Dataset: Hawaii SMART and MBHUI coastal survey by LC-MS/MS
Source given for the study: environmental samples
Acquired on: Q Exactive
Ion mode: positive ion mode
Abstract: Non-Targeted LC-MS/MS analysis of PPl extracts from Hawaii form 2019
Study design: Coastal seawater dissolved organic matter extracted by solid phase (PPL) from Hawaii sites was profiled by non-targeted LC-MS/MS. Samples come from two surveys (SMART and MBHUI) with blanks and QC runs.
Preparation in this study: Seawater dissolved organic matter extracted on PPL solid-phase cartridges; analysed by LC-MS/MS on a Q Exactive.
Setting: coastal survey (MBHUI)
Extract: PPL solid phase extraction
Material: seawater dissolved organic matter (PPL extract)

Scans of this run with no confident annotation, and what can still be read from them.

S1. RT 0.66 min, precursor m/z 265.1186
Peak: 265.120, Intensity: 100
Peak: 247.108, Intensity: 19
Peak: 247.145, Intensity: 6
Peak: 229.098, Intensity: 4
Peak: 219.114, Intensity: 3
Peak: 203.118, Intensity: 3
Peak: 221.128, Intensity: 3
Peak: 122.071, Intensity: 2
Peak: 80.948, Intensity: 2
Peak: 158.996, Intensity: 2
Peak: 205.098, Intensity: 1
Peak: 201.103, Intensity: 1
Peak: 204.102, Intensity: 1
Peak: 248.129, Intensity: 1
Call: Ion formula probably C13H17N2O4+. Confidence 0.75.
Assigned peaks: m/z 265.120 precursor; m/z 247.108 C13H15N2O3+ loss of H2O; m/z 229.098 C13H13N2O2+ loss of 2 H2O; m/z 219.114 C12H15N2O2+ loss of CH2O2; m/z 205.098 C11H13N2O2+ loss of C2H4O2; m/z 204.102 C12H14NO2+ loss of CH3NO2; m/z 203.118 C12H15N2O+ loss of CH2O3; m/z 201.103 C12H13N2O+ loss of CH2O2 + H2O

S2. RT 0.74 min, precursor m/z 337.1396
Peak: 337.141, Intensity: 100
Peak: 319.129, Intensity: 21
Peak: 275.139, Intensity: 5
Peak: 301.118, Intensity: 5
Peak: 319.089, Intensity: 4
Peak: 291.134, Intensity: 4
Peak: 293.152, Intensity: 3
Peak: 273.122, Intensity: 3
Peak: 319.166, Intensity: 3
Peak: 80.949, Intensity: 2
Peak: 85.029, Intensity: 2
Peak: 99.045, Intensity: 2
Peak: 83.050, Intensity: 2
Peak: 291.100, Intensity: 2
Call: Ion C16H21N2O6+, likely [M+H]+ of C16H20N2O6; structure open. Confidence 0.75.
Assigned peaks: m/z 337.141 precursor; m/z 319.129 C16H19N2O5+ loss of H2O; m/z 293.152 C15H21N2O4+ loss of CO2; m/z 291.134 C15H19N2O4+ loss of CH2O2; m/z 275.139 C15H19N2O3+ loss of CH2O3; m/z 273.122 C12H19NO6+•; m/z 99.045 C5H7O2+; m/z 85.029 C4H5O2+; m/z 83.050 C5H7O+

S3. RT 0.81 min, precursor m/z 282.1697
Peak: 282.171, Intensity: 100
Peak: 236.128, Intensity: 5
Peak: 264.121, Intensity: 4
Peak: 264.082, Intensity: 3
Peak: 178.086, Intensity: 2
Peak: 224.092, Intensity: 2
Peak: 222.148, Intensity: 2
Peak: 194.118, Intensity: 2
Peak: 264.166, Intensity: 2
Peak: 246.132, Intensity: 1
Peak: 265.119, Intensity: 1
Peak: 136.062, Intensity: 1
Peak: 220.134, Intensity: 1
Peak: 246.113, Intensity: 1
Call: Ion C15H24NO4+, likely [M+H]+ of C15H23NO4; structure open. Confidence 0.87.
Assigned peaks: m/z 282.171 precursor; m/z 224.092 C11H14NO4+ loss of C4H10; m/z 220.134 C13H18NO2+ loss of C2H6O2; m/z 194.118 C11H16NO2+ loss of C4H8O2; m/z 136.062 C4H10NO4+

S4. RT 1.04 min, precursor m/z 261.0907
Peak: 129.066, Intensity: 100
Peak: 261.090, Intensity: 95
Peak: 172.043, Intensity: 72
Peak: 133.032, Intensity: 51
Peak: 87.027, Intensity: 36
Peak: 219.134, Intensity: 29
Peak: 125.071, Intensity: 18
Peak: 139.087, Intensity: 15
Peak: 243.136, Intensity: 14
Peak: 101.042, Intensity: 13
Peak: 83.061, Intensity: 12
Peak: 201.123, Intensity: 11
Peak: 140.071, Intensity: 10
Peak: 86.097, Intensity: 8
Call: Ion formula probably C10H17N2O4S+. The call may need more than this one scan. Confidence 0.55.
Assigned peaks: m/z 261.090 precursor; m/z 172.043 C7H10NO2S+ loss of C3H7NO2; m/z 140.071 C7H10NO2+; m/z 139.087 C7H11N2O+; m/z 133.032 C5H9O2S+; m/z 129.066 C5H9N2O2+; m/z 125.071 C6H9N2O+; m/z 101.042 C5H9S+; m/z 87.027 C4H7S+; m/z 86.097 C5H12N+; m/z 83.061 C4H7N2+

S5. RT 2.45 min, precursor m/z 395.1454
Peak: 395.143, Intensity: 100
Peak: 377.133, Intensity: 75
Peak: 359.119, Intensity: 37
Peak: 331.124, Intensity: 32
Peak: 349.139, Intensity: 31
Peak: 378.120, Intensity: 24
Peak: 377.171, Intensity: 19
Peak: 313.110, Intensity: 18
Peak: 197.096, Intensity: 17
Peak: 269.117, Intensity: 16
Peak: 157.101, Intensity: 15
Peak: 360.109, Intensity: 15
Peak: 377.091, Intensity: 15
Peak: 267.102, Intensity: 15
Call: Precursor loses NH3 to 378.120, H2O + NH3 to 360.109. Fragments with one fitting formula: 157.101 C12H13+. No confident formula. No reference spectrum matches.

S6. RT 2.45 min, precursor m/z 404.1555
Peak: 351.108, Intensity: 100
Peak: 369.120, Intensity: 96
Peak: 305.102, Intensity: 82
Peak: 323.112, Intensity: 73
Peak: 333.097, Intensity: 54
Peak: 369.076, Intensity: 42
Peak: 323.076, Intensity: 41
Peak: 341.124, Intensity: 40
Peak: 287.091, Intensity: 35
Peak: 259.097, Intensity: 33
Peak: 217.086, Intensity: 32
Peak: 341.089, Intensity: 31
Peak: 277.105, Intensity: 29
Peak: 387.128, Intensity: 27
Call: Ion C17H26NO10+, likely [M+NH4]+ of C17H22O10; structure open.

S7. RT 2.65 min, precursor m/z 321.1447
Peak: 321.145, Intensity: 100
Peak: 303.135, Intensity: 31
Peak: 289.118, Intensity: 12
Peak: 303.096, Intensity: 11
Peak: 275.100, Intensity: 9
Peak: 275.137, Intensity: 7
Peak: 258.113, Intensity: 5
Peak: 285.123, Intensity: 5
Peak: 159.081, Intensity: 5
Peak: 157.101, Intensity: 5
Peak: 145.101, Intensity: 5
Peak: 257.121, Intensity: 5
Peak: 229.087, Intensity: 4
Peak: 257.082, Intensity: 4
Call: Ion formula probably C16H21N2O5+. Another ion of the same compound would help confirm this. Confidence 0.77.
Assigned peaks: m/z 321.145 precursor; m/z 303.135 C16H19N2O4+ loss of H2O; m/z 289.118 C15H17N2O4+ loss of CH4O; m/z 285.123 C16H17N2O3+ loss of 2 H2O; m/z 258.113 C15H16NO3+ loss of CH5NO2; m/z 257.082 C15H13O4+ loss of CH8N2O; m/z 229.087 C14H13O3+ loss of C2H8N2O2; m/z 159.081 C11H11O+; m/z 157.101 C12H13+; m/z 145.101 C11H13+

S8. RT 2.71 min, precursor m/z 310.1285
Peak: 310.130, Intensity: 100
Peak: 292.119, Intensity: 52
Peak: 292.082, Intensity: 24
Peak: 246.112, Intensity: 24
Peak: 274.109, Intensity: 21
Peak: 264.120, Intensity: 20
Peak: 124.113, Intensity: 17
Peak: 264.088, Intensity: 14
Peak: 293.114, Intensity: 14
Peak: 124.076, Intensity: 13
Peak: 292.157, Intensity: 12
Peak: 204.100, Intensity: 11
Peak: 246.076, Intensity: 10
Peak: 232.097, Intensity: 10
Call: Ion C15H20NO6+, likely [M+H]+ of C15H19NO6; structure open. Confidence 0.85.
Assigned peaks: m/z 310.130 precursor; m/z 292.119 C15H18NO5+ loss of H2O; m/z 274.109 C15H16NO4+ loss of 2 H2O; m/z 264.088 C13H14NO5+ loss of C2H6O; m/z 246.076 C13H12NO4+ loss of C2H8O2; m/z 232.097 C13H14NO3+ loss of C2H6O3; m/z 124.113 C8H14N+; m/z 124.076 C7H10NO+

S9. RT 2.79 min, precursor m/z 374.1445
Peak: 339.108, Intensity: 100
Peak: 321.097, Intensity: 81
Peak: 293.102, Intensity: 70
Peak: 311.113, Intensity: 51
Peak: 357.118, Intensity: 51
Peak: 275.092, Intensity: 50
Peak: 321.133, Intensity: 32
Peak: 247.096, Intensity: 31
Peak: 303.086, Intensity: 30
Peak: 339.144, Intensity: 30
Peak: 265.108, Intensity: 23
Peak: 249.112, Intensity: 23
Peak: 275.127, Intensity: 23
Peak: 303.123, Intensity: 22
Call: Precursor loses H2O + NH3 to 339.108. No confident formula. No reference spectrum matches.

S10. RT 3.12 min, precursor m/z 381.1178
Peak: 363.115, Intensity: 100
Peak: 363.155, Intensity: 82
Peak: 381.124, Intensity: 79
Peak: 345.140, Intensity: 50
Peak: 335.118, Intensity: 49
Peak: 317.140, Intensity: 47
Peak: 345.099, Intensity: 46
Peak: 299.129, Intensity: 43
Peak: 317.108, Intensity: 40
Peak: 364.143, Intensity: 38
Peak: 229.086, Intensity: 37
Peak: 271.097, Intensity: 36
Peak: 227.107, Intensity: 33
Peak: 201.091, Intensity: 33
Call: Ion formula probably C18H21O9+. Confidence 0.59.
Assigned peaks: m/z 381.124 precursor; m/z 345.099 C18H17O7+ loss of 2 H2O; m/z 271.097 C16H15O4+; m/z 227.107 C15H15O2+; m/z 201.091 C13H13O2+

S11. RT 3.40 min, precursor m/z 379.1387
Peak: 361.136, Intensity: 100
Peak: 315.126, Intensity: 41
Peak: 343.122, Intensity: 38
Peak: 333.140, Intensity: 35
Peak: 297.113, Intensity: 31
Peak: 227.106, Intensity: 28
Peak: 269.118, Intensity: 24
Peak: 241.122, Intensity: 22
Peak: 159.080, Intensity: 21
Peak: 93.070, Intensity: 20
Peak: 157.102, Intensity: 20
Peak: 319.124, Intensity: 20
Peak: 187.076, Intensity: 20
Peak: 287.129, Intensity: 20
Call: Fragments with one fitting formula: 157.102 C12H13+, 93.070 C7H9+. No confident formula. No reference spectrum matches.

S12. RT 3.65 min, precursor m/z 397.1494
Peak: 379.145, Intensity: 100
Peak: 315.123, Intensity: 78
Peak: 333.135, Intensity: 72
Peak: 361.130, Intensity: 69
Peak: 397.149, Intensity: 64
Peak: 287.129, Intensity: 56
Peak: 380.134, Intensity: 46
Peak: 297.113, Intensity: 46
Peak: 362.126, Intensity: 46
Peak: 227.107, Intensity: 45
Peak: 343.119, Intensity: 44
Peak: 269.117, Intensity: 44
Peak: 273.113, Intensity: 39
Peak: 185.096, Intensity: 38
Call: Ion C19H25O9+, likely [M+H]+ of C19H24O9; structure open. Confidence 0.95.
Assigned peaks: m/z 397.149 precursor; m/z 361.130 C19H21O7+ loss of 2 H2O; m/z 343.119 C19H19O6+ loss of 3 H2O; m/z 333.135 C18H21O6+ loss of CH2O2 + H2O; m/z 315.123 C18H19O5+ loss of CH6O4; m/z 297.113 C18H17O4+; m/z 287.129 C17H19O4+; m/z 273.113 C16H17O4+; m/z 269.117 C17H17O3+; m/z 227.107 C15H15O2+; m/z 185.096 C13H13O+

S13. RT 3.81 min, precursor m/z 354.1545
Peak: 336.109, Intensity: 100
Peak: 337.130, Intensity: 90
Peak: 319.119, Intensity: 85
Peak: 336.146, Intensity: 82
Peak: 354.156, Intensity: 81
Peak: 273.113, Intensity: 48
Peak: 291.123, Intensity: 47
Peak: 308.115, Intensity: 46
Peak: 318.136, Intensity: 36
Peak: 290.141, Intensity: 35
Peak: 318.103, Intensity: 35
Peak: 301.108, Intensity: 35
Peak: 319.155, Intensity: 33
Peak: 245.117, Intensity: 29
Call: Ion formula C17H24NO7+; adduct and structure open. Confidence 0.91.
Assigned peaks: m/z 354.156 precursor; m/z 337.130 C17H21O7+ loss of NH3; m/z 336.146 C17H22NO6+ loss of H2O; m/z 319.119 C17H19O6+ loss of H2O + NH3; m/z 308.115 C15H18NO6+ loss of C2H6O; m/z 301.108 C17H17O5+ loss of 2 H2O + NH3; m/z 291.123 C16H19O5+ loss of CH5NO2; m/z 273.113 C16H17O4+ loss of CH7NO3; m/z 245.117 C15H17O3+

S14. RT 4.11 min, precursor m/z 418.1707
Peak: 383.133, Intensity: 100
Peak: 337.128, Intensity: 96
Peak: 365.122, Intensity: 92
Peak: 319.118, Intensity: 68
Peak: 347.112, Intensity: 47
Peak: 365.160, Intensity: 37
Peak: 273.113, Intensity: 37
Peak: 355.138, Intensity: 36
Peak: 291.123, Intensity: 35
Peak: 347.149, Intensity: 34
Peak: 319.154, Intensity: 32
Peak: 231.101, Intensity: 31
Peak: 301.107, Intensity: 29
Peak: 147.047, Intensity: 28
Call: Ion C18H28NO10+, likely [M+NH4]+ of C18H24O10; structure open.

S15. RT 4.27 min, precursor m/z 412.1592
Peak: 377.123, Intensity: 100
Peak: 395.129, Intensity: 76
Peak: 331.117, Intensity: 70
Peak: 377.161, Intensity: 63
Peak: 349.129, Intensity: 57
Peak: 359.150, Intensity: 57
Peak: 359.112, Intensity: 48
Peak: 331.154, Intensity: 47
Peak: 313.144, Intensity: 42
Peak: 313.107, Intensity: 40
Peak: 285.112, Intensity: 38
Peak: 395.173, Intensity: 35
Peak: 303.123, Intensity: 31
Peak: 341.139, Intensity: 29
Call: Ion C19H26NO9+, likely [M+NH4]+ of C19H22O9; structure open.

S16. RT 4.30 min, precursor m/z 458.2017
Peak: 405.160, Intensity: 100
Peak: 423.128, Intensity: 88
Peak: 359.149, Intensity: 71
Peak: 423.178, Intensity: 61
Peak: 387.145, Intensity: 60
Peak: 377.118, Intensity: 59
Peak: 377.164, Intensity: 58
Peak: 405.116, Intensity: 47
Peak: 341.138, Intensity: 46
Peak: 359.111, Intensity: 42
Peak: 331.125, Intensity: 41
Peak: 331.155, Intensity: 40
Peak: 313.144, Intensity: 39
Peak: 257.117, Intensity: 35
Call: Ion formula C21H32NO10+; adduct and structure open. Another ion of the same compound would help confirm this.

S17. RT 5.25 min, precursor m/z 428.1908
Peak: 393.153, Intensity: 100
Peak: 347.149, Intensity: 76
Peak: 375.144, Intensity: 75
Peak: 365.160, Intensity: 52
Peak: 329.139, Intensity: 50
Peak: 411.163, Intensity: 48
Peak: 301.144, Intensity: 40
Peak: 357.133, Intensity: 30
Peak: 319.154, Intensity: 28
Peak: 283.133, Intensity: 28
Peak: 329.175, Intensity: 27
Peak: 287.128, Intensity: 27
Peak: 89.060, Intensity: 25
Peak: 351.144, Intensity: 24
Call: Ion C20H30NO9+, likely [M+NH4]+ of C20H26O9; structure open. Confidence 0.96.
Assigned peaks: m/z 365.160 C19H25O7+ loss of CH5NO2; m/z 351.144 C18H23O7+ loss of C2H7NO2; m/z 347.149 C19H23O6+ loss of CH7NO3; m/z 329.139 C19H21O5+ loss of CH9NO4; m/z 319.154 C18H23O5+; m/z 301.144 C18H21O4+; m/z 287.128 C17H19O4+; m/z 283.133 C18H19O3+; m/z 89.060 C4H9O2+

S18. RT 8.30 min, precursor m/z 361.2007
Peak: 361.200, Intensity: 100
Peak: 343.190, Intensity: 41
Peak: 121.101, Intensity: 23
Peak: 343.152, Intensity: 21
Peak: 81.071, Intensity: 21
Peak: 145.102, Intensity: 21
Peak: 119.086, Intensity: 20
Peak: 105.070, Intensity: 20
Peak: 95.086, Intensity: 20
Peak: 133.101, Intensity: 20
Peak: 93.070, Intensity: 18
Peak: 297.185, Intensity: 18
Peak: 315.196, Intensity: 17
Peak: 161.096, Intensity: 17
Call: Ion formula C21H29O5+; adduct and structure open. Confidence 1.00.
Assigned peaks: m/z 361.200 precursor; m/z 315.196 C20H27O3+ loss of CH2O2; m/z 297.185 C20H25O2+ loss of CH2O2 + H2O; m/z 161.096 C11H13O+; m/z 145.102 C11H13+; m/z 133.101 C10H13+; m/z 121.101 C9H13+; m/z 119.086 C9H11+; m/z 105.070 C8H9+; m/z 95.086 C7H11+; m/z 93.070 C7H9+; m/z 81.071 C6H9+

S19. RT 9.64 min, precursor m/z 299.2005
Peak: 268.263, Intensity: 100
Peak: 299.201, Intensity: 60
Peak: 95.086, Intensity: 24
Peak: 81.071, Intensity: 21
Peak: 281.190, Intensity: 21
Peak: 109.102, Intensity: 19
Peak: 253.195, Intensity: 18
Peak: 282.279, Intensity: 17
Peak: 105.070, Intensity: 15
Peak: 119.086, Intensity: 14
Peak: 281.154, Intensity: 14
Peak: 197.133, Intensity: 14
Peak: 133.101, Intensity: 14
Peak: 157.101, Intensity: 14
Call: Ion formula C20H27O2+; adduct and structure open. Confidence 1.00.
Assigned peaks: m/z 299.201 precursor; m/z 281.190 C20H25O+ loss of H2O; m/z 253.195 C19H25+ loss of CH2O2; m/z 197.133 C15H17+; m/z 157.101 C12H13+; m/z 133.101 C10H13+; m/z 119.086 C9H11+; m/z 109.102 C8H13+; m/z 105.070 C8H9+; m/z 95.086 C7H11+; m/z 81.071 C6H9+

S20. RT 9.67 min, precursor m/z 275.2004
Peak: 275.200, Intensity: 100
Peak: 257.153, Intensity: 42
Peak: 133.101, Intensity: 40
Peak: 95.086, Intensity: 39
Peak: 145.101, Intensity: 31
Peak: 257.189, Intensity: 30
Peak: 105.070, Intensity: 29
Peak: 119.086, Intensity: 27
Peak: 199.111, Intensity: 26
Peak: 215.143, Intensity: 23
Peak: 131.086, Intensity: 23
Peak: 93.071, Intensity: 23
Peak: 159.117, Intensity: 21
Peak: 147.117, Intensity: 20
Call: Ion formula C18H27O2+; adduct and structure open. Confidence 1.00.
Assigned peaks: m/z 275.200 precursor; m/z 215.143 C15H19O+ loss of C3H8O; m/z 159.117 C12H15+; m/z 147.117 C11H15+; m/z 145.101 C11H13+; m/z 133.101 C10H13+; m/z 131.086 C10H11+; m/z 119.086 C9H11+; m/z 105.070 C8H9+; m/z 95.086 C7H11+; m/z 93.071 C7H9+

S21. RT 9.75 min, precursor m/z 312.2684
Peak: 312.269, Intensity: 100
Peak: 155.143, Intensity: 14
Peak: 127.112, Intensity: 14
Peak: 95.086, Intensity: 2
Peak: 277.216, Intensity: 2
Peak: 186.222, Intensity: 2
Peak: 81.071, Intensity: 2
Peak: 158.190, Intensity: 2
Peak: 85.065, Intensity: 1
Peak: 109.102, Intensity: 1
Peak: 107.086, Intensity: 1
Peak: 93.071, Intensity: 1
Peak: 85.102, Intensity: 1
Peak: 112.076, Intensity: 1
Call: Fragments with one fitting formula: 112.076 C6H10NO+, 109.102 C8H13+, 107.086 C8H11+, 95.086 C7H11+, 93.071 C7H9+, 85.102 C6H13+, 85.065 C5H9O+, 81.071 C6H9+. No confident formula. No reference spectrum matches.

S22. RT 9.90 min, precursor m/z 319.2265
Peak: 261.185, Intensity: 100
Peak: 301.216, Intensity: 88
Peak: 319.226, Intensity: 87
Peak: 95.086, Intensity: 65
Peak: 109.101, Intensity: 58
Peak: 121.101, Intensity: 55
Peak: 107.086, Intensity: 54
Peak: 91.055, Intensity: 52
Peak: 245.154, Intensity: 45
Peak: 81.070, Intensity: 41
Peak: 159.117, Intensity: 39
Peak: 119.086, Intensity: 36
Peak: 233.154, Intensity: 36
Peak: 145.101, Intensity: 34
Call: Ion formula C20H31O3+; adduct and structure open. Confidence 1.00.
Assigned peaks: m/z 319.226 precursor; m/z 245.154 C16H21O2+ loss of C4H10O; m/z 233.154 C15H21O2+ loss of C5H10O; m/z 159.117 C12H15+; m/z 145.101 C11H13+; m/z 121.101 C9H13+; m/z 119.086 C9H11+; m/z 109.101 C8H13+; m/z 107.086 C8H11+; m/z 95.086 C7H11+; m/z 91.055 C7H7+; m/z 81.070 C6H9+

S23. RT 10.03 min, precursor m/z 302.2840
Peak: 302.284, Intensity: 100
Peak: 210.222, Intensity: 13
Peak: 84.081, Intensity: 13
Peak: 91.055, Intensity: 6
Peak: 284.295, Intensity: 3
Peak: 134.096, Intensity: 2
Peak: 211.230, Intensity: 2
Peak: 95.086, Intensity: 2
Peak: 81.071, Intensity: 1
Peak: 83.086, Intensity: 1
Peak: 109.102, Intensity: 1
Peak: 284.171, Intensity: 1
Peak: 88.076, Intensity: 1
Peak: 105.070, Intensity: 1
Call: Ion C21H36N+, likely [M]+ of C21H36N; structure open. Confidence 0.85.
Assigned peaks: m/z 302.284 precursor; m/z 210.222 C14H28N+ loss of C7H8; m/z 134.096 C9H12N+; m/z 109.102 C8H13+; m/z 105.070 C8H9+; m/z 95.086 C7H11+; m/z 91.055 C7H7+; m/z 84.081 C5H10N+; m/z 83.086 C6H11+; m/z 81.071 C6H9+
Ranked candidates for C21H36N [M]+: 0.30 benzyl-dodec-1-enyl-dimethylazanium, CCCCCCCCCCC=C[N+](C)(C)Cc1ccccc1; 0.70 not listed

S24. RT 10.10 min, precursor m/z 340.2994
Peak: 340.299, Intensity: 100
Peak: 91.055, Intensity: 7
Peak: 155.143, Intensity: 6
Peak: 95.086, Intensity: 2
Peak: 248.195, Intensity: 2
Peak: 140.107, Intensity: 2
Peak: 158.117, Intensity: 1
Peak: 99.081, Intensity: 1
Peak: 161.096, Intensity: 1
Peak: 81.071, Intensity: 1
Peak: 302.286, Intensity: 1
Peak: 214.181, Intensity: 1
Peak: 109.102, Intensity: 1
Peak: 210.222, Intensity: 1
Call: Fragments with one fitting formula: 140.107 C8H14NO+, 109.102 C8H13+, 99.081 C6H11O+, 95.086 C7H11+, 91.055 C7H7+, 81.071 C6H9+. Commonly read as 91.055 (benzyl or tropylium), though other structures fit. No confident formula. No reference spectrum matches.

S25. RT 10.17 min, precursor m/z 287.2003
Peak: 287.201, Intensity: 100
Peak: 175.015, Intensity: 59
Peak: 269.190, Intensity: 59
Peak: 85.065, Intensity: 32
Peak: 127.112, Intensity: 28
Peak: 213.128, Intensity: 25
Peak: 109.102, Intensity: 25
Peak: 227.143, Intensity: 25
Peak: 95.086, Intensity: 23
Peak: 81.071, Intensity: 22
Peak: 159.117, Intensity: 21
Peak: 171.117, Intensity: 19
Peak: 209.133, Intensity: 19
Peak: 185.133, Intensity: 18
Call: Ion formula C19H27O2+; adduct and structure open. Confidence 1.00.
Assigned peaks: m/z 287.201 precursor; m/z 269.190 C19H25O+ loss of H2O; m/z 227.143 C16H19O+ loss of C3H8O; m/z 213.128 C15H17O+ loss of C4H10O; m/z 209.133 C16H17+ loss of C3H10O2; m/z 185.133 C14H17+; m/z 171.117 C13H15+; m/z 159.117 C12H15+; m/z 127.112 C8H15O+; m/z 109.102 C8H13+; m/z 95.086 C7H11+; m/z 85.065 C5H9O+; m/z 81.071 C6H9+

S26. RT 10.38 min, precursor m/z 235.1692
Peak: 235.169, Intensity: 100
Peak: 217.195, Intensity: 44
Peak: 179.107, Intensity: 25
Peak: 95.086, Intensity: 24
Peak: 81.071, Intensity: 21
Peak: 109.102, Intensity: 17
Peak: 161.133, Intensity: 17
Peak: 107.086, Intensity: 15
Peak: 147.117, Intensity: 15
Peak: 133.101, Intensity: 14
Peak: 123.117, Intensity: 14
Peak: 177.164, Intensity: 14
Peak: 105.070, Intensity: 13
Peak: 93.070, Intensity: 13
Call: Ion C15H23O2+, likely [M+H]+ of C15H22O2; structure open. Confidence 0.79.
Assigned peaks: m/z 235.169 precursor; m/z 179.107 C11H15O2+ loss of C4H8; m/z 177.164 C13H21+ loss of C2H2O2; m/z 161.133 C12H17+ loss of C3H6O2; m/z 147.117 C11H15+ loss of C4H8O2; m/z 133.101 C10H13+; m/z 123.117 C9H15+; m/z 109.102 C8H13+; m/z 107.086 C8H11+; m/z 105.070 C8H9+; m/z 95.086 C7H11+; m/z 93.070 C7H9+; m/z 81.071 C6H9+

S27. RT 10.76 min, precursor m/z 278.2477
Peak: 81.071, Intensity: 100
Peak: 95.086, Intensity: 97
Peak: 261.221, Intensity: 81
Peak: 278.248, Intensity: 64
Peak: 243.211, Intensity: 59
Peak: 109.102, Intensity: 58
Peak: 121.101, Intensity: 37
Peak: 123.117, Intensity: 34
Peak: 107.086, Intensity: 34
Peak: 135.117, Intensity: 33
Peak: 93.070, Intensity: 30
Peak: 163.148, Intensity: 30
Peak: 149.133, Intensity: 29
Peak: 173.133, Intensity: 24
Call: Probably FA 18:3 amide, C18H31NO, as [M+H]+. Confidence 0.76.
Assigned peaks: m/z 278.248 precursor; m/z 261.221 C18H29O+ loss of NH3; m/z 243.211 C18H27+ loss of H2O + NH3; m/z 163.148 C12H19+; m/z 149.133 C11H17+; m/z 135.117 C10H15+; m/z 123.117 C9H15+; m/z 121.101 C9H13+; m/z 109.102 C8H13+; m/z 107.086 C8H11+; m/z 95.086 C7H11+; m/z 93.070 C7H9+; m/z 81.071 C6H9+

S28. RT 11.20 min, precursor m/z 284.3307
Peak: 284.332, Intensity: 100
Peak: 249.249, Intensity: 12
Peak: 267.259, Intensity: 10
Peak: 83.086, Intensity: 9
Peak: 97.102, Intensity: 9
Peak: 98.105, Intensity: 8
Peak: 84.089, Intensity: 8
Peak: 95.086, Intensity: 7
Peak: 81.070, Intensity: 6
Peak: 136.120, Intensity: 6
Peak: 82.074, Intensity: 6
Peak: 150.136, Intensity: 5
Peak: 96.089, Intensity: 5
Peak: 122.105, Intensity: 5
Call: Fragments with one fitting formula: 83.086 C6H11+, 81.070 C6H9+. No confident formula. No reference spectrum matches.

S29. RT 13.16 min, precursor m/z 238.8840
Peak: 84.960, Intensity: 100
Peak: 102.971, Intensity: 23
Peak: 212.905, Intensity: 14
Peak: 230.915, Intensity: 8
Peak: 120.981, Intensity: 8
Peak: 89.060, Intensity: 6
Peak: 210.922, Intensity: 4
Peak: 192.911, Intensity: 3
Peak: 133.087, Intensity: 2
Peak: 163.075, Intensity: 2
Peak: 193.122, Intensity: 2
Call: Reads as inorganic or metal-containing ion. Confidence 0.80.
